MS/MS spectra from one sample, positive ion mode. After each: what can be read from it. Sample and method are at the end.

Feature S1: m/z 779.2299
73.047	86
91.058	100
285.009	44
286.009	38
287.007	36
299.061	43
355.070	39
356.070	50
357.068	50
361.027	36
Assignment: No annotation. It comes off at 23.6 min.

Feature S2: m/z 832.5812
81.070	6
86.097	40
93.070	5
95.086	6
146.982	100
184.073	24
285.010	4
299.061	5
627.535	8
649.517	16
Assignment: Ion C46H84NNaO8P+, likely [M+Na]+ of C46H84NO8P; structure open. Estimated probability 0.82. It comes off at 23.7 min.
Peaks: 81.070 C6H9+; 86.097 C5H12N+; 93.070 C7H9+; 95.086 C7H11+; 146.982 C2H5NaO4P+

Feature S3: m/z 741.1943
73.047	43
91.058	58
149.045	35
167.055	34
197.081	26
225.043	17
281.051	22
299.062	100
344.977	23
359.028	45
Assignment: By mass alone: 149.045 C5H9O5+. It comes off at 23.7 min.

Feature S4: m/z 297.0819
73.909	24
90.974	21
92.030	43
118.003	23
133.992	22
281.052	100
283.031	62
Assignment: [M+Na]+ of C12H13F3N2O2; best candidate, uncertain: Fluzinamide, CNC(=O)N1CC(Oc2cccc(C(F)(F)F)c2)C1. Estimated probability 0.66. It comes off at 23.7 min.
Peaks: 92.030 C3H4F2N+; 133.992 C3F2N2O2+•; 281.052 C11H9F3N2NaO2+ (CH4 lost)
Ranked candidates for C12H13F3N2O2 [M+Na]+: Fluzinamide, CNC(=O)N1CC(Oc2cccc(C(F)(F)F)c2)C1 0.66; not listed 0.34

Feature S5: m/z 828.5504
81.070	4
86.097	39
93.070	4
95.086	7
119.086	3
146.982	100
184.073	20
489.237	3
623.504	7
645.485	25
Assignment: Ion C46H80NNaO8P+, likely [M+Na]+ of C46H80NO8P; structure open. Likely class: Glycerophospholipids. Estimated probability 0.81. It comes off at 23.7 min.
Peaks: 81.070 C6H9+; 86.097 C5H12N+; 95.086 C7H11+; 146.982 C2H5NaO4P+

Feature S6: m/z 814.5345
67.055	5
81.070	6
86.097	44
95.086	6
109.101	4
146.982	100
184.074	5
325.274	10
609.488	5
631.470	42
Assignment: Ion C45H78NNaO8P+, likely [M+Na]+ of C45H78NO8P; structure open. Estimated probability 0.85. It comes off at 23.8 min.
Peaks: 67.055 C5H7+; 81.070 C6H9+; 86.097 C5H12N+; 95.086 C7H11+; 146.982 C2H5NaO4P+; 325.274 C20H37O3+

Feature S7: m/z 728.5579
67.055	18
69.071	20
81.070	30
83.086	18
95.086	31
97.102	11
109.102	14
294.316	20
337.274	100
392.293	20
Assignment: Ion formula C41H79NO7P+; adduct and structure open. Likely class: Glycerophospholipids. Estimated probability 1.00. It comes off at 23.8 min.
Peaks: 67.055 C5H7+; 69.071 C5H9+; 81.070 C6H9+; 83.086 C6H11+; 95.086 C7H11+; 97.102 C7H13+; 109.102 C8H13+; 294.316 C20H40N+; 392.293 C20H43NO4P+

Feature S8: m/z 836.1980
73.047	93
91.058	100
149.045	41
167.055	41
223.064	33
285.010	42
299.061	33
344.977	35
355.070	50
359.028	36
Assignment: Reads as siloxane background ion. Estimated probability 0.95. It comes off at 23.8 min.

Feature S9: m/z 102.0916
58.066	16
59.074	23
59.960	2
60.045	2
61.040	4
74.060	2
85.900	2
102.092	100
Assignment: Tentatively Glycine betaine aldehyde, C[N+](C)(C)CC=O or a related isomer (C5H12NO, [M]+). Estimated probability 0.53. It comes off at 23.8 min.
Peaks: 58.066 C3H8N+ (C2H4O lost); 60.045 C2H6NO+ (C3H6 lost); 74.060 C3H8NO+ (C2H4 lost); 102.092 C5H12NO+ precursor
Ranked candidates for C5H12NO [M]+: Glycine betaine aldehyde, C[N+](C)(C)CC=O 0.30; C=C(O)[N+](C)(C)C (in silico) 0.03; not listed 0.67

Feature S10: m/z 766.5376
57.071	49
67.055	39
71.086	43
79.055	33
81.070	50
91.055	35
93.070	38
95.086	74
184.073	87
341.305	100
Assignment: Ion formula C43H77NO8P+; adduct and structure open. Estimated probability 1.00. It comes off at 23.9 min.
Peaks: 57.071 C4H9+; 67.055 C5H7+; 71.086 C5H11+; 79.055 C6H7+; 81.070 C6H9+; 91.055 C7H7+; 93.070 C7H9+; 95.086 C7H11+; 184.073 C5H15NO4P+

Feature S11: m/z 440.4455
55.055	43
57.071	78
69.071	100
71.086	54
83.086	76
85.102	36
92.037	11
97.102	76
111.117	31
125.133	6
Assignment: Tentative composition C28H58NO2+. Estimated probability 0.78. It comes off at 24.1 min.
Peaks: 55.055 C4H7+; 57.071 C4H9+; 69.071 C5H9+; 71.086 C5H11+; 83.086 C6H11+; 85.102 C6H13+; 97.102 C7H13+; 111.117 C8H15+; 125.133 C9H17+

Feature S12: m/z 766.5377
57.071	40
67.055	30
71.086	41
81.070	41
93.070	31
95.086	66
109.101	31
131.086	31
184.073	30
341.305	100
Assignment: Ion formula C43H77NO8P+; adduct and structure open. Likely class: Glycerophospholipids. Estimated probability 1.00. It comes off at 24.3 min.
Peaks: 57.071 C4H9+; 67.055 C5H7+; 71.086 C5H11+; 81.070 C6H9+; 93.070 C7H9+; 95.086 C7H11+; 109.101 C8H13+; 131.086 C10H11+; 184.073 C9H12O4+•

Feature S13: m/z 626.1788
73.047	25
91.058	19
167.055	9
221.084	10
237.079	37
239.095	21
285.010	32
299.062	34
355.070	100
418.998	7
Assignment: Reads as siloxane background ion. Estimated probability 0.95. It comes off at 24.3 min.

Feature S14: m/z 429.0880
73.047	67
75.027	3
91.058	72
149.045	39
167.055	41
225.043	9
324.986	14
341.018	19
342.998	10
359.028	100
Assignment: Reads as siloxane background ion. Estimated probability 0.95. It comes off at 24.4 min.

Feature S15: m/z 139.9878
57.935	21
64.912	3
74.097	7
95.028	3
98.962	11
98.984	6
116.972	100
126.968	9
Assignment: Probably not a sample metabolite as such: nickel adduct ion, NiC4H6N2+. Estimated probability 0.60. It comes off at 24.4 min.

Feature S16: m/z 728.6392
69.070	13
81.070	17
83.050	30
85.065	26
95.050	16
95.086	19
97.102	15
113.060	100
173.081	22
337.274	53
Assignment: Tentative composition C43H86NO7+. Estimated probability 0.65. It comes off at 24.5 min.
Peaks: 69.070 C5H9+; 81.070 C6H9+; 83.050 C5H7O+; 85.065 C5H9O+; 95.050 C6H7O+; 95.086 C7H11+; 97.102 C7H13+; 113.060 C6H9O2+; 173.081 C8H13O4+

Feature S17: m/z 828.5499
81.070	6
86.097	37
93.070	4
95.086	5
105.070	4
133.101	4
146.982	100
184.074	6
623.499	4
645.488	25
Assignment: Ion C46H80NNaO8P+, likely [M+Na]+ of C46H80NO8P; structure open. Likely class: Glycerophospholipids. Estimated probability 0.86. It comes off at 24.5 min.
Peaks: 81.070 C6H9+; 86.097 C5H12N+; 93.070 C7H9+; 95.086 C7H11+; 105.070 C8H9+; 146.982 C2H5NaO4P+

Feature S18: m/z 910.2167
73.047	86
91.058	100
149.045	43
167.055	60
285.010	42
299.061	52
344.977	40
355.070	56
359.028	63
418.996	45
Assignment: Reads as siloxane background ion. Estimated probability 0.95. It comes off at 24.5 min.

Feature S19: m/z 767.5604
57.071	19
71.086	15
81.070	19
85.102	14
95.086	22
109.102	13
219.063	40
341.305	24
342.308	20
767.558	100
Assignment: By mass alone: 109.102 C8H13+, 95.086 C7H11+, 85.102 C6H13+, 81.070 C6H9+, 71.086 C5H11+. It comes off at 24.5 min.

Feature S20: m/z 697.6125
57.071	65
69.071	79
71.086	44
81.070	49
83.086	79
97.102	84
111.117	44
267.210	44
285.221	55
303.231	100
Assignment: By mass alone: 111.117 C8H15+, 97.102 C7H13+, 83.086 C6H11+, 81.070 C6H9+, 71.086 C5H11+, 69.071 C5H9+. It comes off at 24.6 min.

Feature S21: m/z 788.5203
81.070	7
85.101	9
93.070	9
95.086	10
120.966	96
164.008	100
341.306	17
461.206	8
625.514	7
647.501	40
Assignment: Ion C43H76NNaO8P+, likely [M+Na]+ of C43H76NO8P; structure open. It comes off at 24.7 min.

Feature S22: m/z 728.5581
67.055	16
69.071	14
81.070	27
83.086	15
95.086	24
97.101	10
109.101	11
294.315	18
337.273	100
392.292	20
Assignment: Ion formula C41H79NO7P+; adduct and structure open. Likely class: Glycerophospholipids. Estimated probability 1.00. It comes off at 24.8 min.
Peaks: 67.055 C5H7+; 69.071 C5H9+; 81.070 C6H9+; 83.086 C6H11+; 95.086 C7H11+; 97.101 C7H13+; 109.101 C8H13+; 392.292 C20H43NO4P+

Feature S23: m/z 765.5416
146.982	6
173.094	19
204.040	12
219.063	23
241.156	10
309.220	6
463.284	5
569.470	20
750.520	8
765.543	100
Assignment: No annotation. It comes off at 24.8 min.

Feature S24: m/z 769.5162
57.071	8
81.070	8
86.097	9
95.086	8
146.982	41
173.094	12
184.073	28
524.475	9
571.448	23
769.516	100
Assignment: By mass alone: 95.086 C7H11+, 86.097 C5H12N+, 81.070 C6H9+. It comes off at 24.8 min.

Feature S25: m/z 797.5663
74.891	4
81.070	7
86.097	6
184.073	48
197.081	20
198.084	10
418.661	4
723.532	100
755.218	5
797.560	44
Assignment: By mass alone: 86.097 C5H12N+, 81.070 C6H9+. It comes off at 24.8 min.

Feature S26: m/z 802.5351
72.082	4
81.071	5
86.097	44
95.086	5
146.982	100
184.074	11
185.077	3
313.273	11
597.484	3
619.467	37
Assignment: Likely the lipid PC 36:5 (C44H78NO8P, [M+Na]+). Estimated probability 0.90. It comes off at 24.8 min.
Peaks: 72.082 C4H10N+; 81.071 C6H9+; 86.097 C5H12N+; 95.086 C7H11+; 146.982 C2H5NaO4P+

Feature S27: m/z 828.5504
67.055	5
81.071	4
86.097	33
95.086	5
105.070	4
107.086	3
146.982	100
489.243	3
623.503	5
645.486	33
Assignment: Ion C46H80NNaO8P+, likely [M+Na]+ of C46H80NO8P; structure open. Likely class: Glycerophospholipids. Estimated probability 0.85. It comes off at 24.8 min.
Peaks: 67.055 C5H7+; 81.071 C6H9+; 86.097 C5H12N+; 95.086 C7H11+; 146.982 C2H5NaO4P+

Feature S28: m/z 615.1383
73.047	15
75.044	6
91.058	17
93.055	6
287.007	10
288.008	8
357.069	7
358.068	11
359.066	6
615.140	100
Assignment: By mass alone: 93.055 C3H9O3+, 75.044 C3H7O2+. It comes off at 25.0 min.

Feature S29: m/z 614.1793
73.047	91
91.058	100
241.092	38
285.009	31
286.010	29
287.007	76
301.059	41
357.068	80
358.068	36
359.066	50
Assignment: Unknown. It comes off at 25.0 min.

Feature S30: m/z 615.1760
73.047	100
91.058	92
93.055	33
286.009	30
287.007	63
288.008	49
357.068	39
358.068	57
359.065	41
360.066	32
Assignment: By mass alone: 93.055 C3H9O3+. It comes off at 25.0 min.

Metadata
Species: Caenorhabditis elegans
Instrument: Q Exactive HF
Sample: material: spent medium (exo-metabolome); genotype: wild type (N2); method: MS2 acquisition: top5
Title: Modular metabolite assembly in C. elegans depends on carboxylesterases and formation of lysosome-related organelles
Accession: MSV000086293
